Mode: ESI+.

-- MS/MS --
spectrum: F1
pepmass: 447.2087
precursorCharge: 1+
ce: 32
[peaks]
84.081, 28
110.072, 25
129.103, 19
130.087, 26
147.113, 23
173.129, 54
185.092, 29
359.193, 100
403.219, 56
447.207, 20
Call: Best ion formula, uncertain: C18H31N4O9+. The call may need more than this one scan. Estimated probability 0.77. Observed at 1.7 min.
Annotated peaks: 447.207 C18H31N4O9+ (precursor) | 403.219 C17H31N4O7+ loss of CO2 | 359.193 C15H27N4O6+ loss of C3H4O3 | 185.092 C8H13N2O3+ | 173.129 C8H17N2O2+ | 147.113 C6H15N2O2+ | 130.087 C6H12NO2+ | 129.103 C6H13N2O+ | 110.072 C5H8N3+ | 84.081 C5H10N+

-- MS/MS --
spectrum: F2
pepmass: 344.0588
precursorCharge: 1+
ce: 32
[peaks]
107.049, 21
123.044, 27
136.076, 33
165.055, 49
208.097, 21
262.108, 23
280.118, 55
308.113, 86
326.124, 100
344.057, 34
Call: Likely formula C11H15NO10 ([M+Na]+, ion C11H15NNaO10+). Some main peaks are unassigned, so the spectrum may be mixed. The spectrum may be mixed. Observed at 1.7 min.

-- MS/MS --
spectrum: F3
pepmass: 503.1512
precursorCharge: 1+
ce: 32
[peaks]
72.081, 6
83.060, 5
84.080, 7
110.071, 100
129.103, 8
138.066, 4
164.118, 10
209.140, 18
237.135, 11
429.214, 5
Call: Small ions: 164.118 C9H14N3+, 129.103 C6H13N2O+, 110.071 C5H8N3+, 84.080 C5H10N+, 83.060 C4H7N2+, 72.081 C4H10N+. The spectrum may be mixed. Observed at 1.7 min.

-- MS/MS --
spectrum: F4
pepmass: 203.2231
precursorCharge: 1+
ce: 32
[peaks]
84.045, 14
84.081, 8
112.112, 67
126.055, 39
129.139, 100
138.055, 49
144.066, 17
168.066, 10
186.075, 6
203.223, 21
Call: Likely Spermine, NCCCNCCCCNCCCN (C10H26N4, [M+H]+). Some main peaks are unassigned, so the spectrum may be mixed. Observed at 1.7 min.

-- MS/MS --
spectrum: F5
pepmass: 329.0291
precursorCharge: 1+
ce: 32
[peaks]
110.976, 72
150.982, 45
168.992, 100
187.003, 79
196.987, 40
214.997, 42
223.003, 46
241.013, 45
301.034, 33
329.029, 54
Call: Likely calcium adduct ion: CaC10H13N2O8+. Estimated probability 0.76. Observed at 1.7 min.

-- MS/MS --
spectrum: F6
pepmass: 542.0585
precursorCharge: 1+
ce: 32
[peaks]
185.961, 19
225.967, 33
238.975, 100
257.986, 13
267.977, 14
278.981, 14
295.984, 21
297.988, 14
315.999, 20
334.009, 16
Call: Likely inorganic or metal-containing ion. Estimated probability 0.80. Observed at 1.7 min.

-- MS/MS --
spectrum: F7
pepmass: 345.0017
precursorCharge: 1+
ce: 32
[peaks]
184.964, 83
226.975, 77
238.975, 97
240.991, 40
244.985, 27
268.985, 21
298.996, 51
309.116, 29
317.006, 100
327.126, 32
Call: Likely inorganic or metal-containing ion. Estimated probability 0.80. Observed at 1.7 min.

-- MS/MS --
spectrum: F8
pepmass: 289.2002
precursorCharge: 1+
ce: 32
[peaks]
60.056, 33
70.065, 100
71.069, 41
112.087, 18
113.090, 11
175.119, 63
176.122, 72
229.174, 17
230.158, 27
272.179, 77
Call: Small ions: 112.087 C5H10N3+, 70.065 C4H8N+. The spectrum may be mixed. Observed at 1.7 min.

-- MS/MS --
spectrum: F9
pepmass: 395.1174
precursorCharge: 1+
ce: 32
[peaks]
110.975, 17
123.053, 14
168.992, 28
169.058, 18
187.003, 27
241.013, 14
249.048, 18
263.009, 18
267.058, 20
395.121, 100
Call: No confident match or formula. The spectrum may be mixed. Observed at 1.7 min.

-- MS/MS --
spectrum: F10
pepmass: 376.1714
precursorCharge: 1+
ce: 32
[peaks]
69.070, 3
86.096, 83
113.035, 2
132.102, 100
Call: Ranked ion formulas (unconfirmed): C15H26N3O8+ (95% of fragment height). The first would be C15H25N3O8 as [M+H]+. Assuming C15H26N3O8+: peaks explained: 132.102 C6H14NO2+, 86.096 C5H12N+. Observed at 1.7 min.

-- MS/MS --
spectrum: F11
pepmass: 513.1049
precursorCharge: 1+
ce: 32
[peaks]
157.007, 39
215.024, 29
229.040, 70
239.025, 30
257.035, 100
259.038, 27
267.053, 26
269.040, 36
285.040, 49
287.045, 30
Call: No confident match or formula. Observed at 1.7 min.

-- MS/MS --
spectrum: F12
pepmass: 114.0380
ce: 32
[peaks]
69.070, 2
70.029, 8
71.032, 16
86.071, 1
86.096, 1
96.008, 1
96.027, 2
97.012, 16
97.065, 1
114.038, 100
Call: Ion formula C4H5N2O2+; adduct and structure open. What was isolated is the M+1 isotope of that ion. Observed at 1.7 min.

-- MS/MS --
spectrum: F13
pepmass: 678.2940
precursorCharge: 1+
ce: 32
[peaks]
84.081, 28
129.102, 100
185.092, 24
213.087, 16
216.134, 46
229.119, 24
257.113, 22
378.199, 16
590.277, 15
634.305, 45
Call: Neutral losses: CO2 to 634.305. Small ions: 129.102 C6H13N2O+, 84.081 C5H10N+. Observed at 1.8 min.

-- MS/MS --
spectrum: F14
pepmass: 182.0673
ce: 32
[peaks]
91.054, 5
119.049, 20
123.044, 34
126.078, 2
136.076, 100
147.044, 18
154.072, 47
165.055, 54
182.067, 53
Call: Ion formula C6H8N5O2+; adduct and structure open. A better scan would help confirm this. The spectrum may be mixed. Observed at 1.8 min.

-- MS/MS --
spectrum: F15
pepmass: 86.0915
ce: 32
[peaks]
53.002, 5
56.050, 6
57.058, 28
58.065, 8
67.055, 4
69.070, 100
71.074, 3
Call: No confident match or formula. The spectrum may be mixed. Observed at 1.8 min.

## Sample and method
Organism or sample type: Homo sapiens
Mass spectrometer: Thermo Q Exactive HF-X Orbitrap
Sample: clinical group: low semen quality; birth outcome: Not-live birth; material: seminal plasma; seminal quality: LSQ; chromatography: Reversed phase; Acquity UPLC HSS T3 C18 (100 x 2.1mm, 1.8um)
Dataset: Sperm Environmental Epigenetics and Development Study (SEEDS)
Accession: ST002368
